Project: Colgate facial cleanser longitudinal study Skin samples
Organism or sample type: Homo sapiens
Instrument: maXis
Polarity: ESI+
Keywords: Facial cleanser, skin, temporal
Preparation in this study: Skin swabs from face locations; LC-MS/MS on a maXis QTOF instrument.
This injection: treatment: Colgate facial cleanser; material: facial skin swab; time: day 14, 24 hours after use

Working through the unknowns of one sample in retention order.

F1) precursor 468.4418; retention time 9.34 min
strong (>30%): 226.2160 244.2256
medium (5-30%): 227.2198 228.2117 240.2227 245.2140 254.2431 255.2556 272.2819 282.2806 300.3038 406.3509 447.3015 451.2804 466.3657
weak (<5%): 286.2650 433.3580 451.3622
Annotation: Ion C29H58NO3+, likely [M+H]+ of C29H57NO3; structure open. Likely class: Fatty Acyls. This scan alone may not settle the call. Estimated probability 0.78.
Fragment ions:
- 282.2806 C18H36NO+
- 244.2256 C14H30NO2+
- 226.2160 C14H28NO+

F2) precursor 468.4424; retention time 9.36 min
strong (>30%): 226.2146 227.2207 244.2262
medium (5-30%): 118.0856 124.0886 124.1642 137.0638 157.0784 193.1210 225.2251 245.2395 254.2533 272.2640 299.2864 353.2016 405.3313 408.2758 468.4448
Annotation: The ion is C29H58NO3+. Likely class: Fatty Acyls. This scan alone may not settle the call. Estimated probability 0.94.
Fragment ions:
- 468.4448 precursor
- 244.2262 C14H30NO2+
- 226.2146 C14H28NO+
- 193.1210 C12H17O2+
- 118.0856 C5H12NO2+

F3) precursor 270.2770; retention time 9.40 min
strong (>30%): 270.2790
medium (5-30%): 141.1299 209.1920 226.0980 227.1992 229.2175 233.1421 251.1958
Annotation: The ion is C17H36NO+. This scan alone may not settle the call.

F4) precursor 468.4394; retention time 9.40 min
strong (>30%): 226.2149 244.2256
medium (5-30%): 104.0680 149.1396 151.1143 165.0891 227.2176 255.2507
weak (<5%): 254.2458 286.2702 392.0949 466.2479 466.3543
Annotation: Best ion formula, uncertain: C29H58NO3+. This scan alone may not settle the call. Estimated probability 0.88.
Fragment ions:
- 254.2458 C16H32NO+
- 244.2256 C14H30NO2+
- 226.2149 C14H28NO+

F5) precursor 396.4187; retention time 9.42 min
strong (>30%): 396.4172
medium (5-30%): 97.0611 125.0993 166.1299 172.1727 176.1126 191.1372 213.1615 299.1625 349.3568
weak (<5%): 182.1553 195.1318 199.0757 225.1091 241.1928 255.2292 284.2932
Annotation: Best ion formula, uncertain: C26H54NO+. This scan alone may not settle the call.

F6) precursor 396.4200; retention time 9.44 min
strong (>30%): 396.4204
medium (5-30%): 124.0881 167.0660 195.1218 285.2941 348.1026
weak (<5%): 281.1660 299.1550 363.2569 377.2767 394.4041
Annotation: Best ion formula, uncertain: C26H54NO+. This scan alone may not settle the call.

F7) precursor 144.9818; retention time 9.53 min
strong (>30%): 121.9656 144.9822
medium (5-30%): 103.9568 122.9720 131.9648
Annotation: Best ion formula, uncertain: C5H2N2NaS+. This scan alone may not settle the call. Some main peaks are unassigned, so the spectrum may be mixed.

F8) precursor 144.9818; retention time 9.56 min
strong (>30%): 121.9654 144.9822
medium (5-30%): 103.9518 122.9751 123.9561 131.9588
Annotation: Best ion formula, uncertain: C5H2N2NaS+. This scan alone may not settle the call. Some main peaks are unassigned, so the spectrum may be mixed.

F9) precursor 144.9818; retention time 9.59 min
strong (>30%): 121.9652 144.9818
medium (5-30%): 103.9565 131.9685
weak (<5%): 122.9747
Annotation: Best ion formula, uncertain: C5H2N2NaS+. This scan alone may not settle the call. Some main peaks are unassigned, so the spectrum may be mixed.

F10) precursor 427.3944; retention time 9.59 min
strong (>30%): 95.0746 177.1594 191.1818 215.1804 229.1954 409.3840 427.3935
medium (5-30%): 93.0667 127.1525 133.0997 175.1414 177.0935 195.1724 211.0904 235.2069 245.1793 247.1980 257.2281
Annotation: Best ion formula, uncertain: C30H51O+.

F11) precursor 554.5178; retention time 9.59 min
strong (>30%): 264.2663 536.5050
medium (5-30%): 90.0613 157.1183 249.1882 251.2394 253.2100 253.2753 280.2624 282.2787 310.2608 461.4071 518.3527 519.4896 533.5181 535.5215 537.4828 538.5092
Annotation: Ion C34H68NO4+, likely [M+H]+ of C34H67NO4; structure open. This scan alone may not settle the call. Estimated probability 0.92.
Fragment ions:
- 537.4828 C34H65O4+
- 536.5050 C34H66NO3+
- 282.2787 C18H36NO+
- 280.2624 C18H34NO+
- 264.2663 C18H34N+

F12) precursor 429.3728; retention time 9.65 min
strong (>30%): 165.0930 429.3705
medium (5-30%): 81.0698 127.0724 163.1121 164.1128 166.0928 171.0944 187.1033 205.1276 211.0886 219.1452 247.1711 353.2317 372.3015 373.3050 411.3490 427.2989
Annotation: Best ion formula, uncertain: C29H49O2+.

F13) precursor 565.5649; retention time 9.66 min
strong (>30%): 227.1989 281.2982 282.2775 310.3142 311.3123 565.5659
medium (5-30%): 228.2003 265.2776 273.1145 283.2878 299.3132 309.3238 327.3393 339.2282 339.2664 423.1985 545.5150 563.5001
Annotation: The ion is C36H73N2O2+. This scan alone may not settle the call.

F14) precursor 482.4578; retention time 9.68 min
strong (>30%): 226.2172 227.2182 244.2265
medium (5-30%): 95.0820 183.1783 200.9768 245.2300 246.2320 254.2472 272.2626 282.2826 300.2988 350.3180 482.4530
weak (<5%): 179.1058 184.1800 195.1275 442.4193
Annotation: Ion C30H60NO3+, likely [M+H]+ of C30H59NO3; structure open. Likely class: Fatty Acyls. This scan alone may not settle the call. Estimated probability 0.89.
Fragment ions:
- 482.4530 precursor
- 254.2472 C16H32NO+
- 244.2265 C14H30NO2+
- 226.2172 C14H28NO+
- 179.1058 C11H15O2+

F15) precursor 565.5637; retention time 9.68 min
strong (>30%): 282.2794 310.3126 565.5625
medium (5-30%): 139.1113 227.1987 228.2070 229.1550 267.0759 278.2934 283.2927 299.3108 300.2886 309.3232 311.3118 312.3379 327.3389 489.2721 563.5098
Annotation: The ion is C36H73N2O2+. This scan alone may not settle the call.

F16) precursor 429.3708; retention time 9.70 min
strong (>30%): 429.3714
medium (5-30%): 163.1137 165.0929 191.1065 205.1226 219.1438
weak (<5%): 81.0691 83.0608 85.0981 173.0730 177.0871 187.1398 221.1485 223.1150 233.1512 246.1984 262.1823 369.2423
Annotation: Best ion formula, uncertain: C29H49O2+.

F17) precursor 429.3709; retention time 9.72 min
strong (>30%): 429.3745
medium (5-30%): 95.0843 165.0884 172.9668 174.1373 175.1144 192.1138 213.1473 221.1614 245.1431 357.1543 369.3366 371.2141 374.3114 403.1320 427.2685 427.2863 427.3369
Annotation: The ion is C29H49O2+. This scan alone may not settle the call.

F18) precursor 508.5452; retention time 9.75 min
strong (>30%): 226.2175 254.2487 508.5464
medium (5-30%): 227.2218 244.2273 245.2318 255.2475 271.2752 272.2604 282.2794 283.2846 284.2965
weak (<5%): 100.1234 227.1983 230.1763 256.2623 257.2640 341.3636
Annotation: Best ion formula, uncertain: C34H70NO+. This scan alone may not settle the call. Estimated probability 0.81.
Fragment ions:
- 508.5464 precursor
- 284.2965 C18H38NO+
- 282.2794 C18H36NO+
- 256.2623 C16H34NO+
- 254.2487 C16H32NO+
- 226.2175 C14H28NO+

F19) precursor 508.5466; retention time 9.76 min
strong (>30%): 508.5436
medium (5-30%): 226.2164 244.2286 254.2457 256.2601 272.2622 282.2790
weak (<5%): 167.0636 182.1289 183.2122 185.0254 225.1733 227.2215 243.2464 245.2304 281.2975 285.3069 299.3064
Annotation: Best ion formula, uncertain: C34H70NO+. This scan alone may not settle the call. Estimated probability 0.81.
Fragment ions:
- 508.5436 precursor
- 282.2790 C18H36NO+
- 254.2457 C16H32NO+
- 226.2164 C14H28NO+

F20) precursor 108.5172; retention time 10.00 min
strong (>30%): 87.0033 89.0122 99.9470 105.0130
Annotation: Reads as inorganic or metal-containing ion. This scan alone may not settle the call. Estimated probability 0.77.
